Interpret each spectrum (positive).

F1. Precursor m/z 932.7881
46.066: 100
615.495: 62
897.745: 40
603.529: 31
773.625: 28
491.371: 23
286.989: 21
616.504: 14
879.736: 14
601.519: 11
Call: Ion formula probably C57H106NO8+.
Assigned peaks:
  491.371 C30H51O5+
  601.519 C39H69O4+
  603.529 C39H71O4+
  615.495 C39H67O5+
  773.625 C48H85O7+ (loss of C9H21NO)
  879.736 C57H99O6+ (loss of 2 H2O + NH3)

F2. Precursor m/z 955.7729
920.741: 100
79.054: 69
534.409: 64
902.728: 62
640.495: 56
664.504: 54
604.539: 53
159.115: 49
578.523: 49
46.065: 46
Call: Precursor loses H2O + NH3 to 920.741. Low-mass fragments fit 79.054 C6H7+, 46.065 C2H8N+.

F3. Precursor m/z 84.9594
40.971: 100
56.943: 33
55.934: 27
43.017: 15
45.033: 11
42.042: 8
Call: Likely inorganic or metal-containing ion.

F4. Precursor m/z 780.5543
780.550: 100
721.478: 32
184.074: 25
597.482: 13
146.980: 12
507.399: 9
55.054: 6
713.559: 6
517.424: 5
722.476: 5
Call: Likely the lipid PC 36:5 (C44H78NO8P, [M+H]+).
Assigned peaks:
  55.054 C4H7+
  507.399 C31H56O3P+
  517.424 C33H57O4+
  721.478 C41H70O8P+ (loss of C3H9N)
  722.476 C40H69NO8P+ (loss of C4H10)
  780.550 C44H79NO8P+ precursor

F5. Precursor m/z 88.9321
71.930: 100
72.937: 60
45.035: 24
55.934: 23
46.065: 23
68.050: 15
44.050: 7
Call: Likely inorganic or metal-containing ion.

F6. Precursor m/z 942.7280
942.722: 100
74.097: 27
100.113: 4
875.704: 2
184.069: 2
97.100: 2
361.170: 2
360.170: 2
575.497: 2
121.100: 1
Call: Low-mass fragments fit 100.113 C6H14N+, 74.097 C4H12N+.

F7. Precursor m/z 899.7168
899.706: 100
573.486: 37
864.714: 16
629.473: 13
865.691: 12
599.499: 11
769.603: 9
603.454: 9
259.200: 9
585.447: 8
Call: Unknown.

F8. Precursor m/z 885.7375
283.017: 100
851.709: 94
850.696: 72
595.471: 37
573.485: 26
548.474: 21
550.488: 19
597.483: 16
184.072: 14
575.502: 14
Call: Precursor loses H2O + NH3 to 850.696.

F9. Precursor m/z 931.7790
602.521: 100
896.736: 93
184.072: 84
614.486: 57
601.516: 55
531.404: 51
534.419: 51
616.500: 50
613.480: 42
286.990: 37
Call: Not annotated.

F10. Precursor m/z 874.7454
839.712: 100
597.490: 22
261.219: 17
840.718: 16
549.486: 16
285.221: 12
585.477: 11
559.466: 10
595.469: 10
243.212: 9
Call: Precursor loses H2O + NH3 to 839.712.

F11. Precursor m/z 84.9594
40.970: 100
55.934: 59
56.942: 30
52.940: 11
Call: Likely inorganic or metal-containing ion.

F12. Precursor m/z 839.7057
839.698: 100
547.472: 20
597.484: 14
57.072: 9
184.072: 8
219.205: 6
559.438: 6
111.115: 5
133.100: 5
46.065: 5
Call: Low-mass fragments fit 46.065 C2H8N+.

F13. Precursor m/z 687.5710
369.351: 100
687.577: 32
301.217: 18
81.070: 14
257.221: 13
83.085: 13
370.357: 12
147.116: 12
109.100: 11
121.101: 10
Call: Low-mass fragments fit 121.101 C9H13+, 83.085 C6H11+, 81.070 C6H9+.

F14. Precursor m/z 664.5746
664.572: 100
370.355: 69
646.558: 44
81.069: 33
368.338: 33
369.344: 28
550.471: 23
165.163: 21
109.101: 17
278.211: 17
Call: Low-mass fragments fit 109.101 C8H13+, 81.069 C6H9+.

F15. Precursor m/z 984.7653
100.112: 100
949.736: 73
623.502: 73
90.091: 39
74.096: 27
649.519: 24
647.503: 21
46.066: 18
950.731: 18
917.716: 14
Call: Low-mass fragments fit 100.112 C6H14N+, 90.091 C4H12NO+, 74.096 C4H12N+.

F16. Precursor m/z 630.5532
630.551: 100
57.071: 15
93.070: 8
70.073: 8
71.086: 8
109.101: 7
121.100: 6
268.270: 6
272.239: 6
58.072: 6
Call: Low-mass fragments fit 109.101 C8H13+, 93.070 C7H9+, 71.086 C5H11+, 57.071 C4H9+.

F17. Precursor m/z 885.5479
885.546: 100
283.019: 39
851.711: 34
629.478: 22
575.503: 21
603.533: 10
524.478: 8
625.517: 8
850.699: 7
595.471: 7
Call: A weak lead: PI 36:2, C45H83O13P, [M+Na]+.

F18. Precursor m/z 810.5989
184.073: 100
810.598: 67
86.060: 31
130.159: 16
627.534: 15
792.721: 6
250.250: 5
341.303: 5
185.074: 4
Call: C46H85NO8P+; most likely C46H84NO8P as [M+H]+. No structure assigned.
Assigned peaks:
  86.060 C4H8NO+
  130.159 C8H20N+
  184.073 C5H15NO4P+
  341.303 C21H41O3+
  627.534 C41H71O4+ (loss of C5H14NO4P)
  810.598 C46H85NO8P+ precursor

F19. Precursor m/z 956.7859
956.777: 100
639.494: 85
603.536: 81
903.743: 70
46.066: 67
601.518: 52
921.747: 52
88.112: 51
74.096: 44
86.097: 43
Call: Precursor loses H2O + NH3 to 921.747. Low-mass fragments fit 88.112 C5H14N+, 86.097 C5H12N+, 74.096 C4H12N+. Often a marker: 86.097 (leucine or isoleucine immonium); isomers are possible.

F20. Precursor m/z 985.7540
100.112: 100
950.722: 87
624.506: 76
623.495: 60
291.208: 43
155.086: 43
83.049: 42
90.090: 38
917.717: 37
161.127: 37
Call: Precursor loses H2O + NH3 to 950.722. Low-mass fragments fit 155.086 C12H11+, 100.112 C6H14N+, 90.090 C4H12NO+.

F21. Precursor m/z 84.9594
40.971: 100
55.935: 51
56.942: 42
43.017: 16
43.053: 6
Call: Likely inorganic or metal-containing ion.

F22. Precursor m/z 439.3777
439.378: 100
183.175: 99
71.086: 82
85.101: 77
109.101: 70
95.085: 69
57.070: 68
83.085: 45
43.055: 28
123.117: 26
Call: Ion formula C27H51O4+; adduct and structure open. Class: Glycerolipids.
Assigned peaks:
  43.055 C3H7+
  57.070 C4H9+
  71.086 C5H11+
  83.085 C6H11+
  85.101 C6H13+
  95.085 C7H11+
  109.101 C8H13+
  123.117 C9H15+
  183.175 C12H23O+
  439.378 C27H51O4+ precursor

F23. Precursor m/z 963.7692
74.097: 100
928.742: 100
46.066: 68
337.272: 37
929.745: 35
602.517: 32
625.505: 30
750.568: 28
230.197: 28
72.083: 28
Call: Low-mass fragments fit 74.097 C4H12N+, 46.066 C2H8N+.

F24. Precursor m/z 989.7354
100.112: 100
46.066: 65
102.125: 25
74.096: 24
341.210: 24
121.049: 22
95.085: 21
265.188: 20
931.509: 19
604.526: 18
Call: Low-mass fragments fit 100.112 C6H14N+, 95.085 C7H11+, 74.096 C4H12N+, 46.066 C2H8N+.

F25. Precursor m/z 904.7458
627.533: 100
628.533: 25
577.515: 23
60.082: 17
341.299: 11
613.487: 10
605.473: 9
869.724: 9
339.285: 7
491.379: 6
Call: Low-mass fragments fit 60.082 C3H10N+.

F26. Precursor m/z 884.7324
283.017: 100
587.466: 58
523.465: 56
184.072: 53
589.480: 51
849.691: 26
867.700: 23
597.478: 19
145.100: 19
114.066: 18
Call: Precursor loses H2O + NH3 to 849.691.

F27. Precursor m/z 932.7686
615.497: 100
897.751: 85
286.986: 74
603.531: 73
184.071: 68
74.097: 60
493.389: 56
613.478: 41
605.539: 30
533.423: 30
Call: Low-mass fragments fit 74.097 C4H12N+.

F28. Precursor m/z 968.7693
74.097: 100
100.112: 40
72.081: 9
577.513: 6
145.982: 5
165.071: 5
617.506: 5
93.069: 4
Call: Ion formula probably C63H102NO6+.
Assigned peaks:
  93.069 C7H9+
  165.071 C13H9+
  577.513 C37H69O4+
  617.506 C46H65+

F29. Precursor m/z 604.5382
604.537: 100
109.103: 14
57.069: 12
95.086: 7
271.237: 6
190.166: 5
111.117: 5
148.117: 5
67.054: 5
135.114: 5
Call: Low-mass fragments fit 111.117 C8H15+, 95.086 C7H11+, 67.054 C5H7+, 57.069 C4H9+.

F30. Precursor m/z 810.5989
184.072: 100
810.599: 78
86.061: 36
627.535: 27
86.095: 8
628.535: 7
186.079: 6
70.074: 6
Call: Likely the lipid PC 38:4 (C46H84NO8P, [M+H]+).
Assigned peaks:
  86.061 C4H8NO+
  184.072 C5H15NO4P+
  627.535 C41H71O4+ (loss of C5H14NO4P)
  810.599 C46H85NO8P+ precursor

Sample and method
Sample origin: Homo sapiens
Instrument: 6545 Q-TOF LC/MS
Project: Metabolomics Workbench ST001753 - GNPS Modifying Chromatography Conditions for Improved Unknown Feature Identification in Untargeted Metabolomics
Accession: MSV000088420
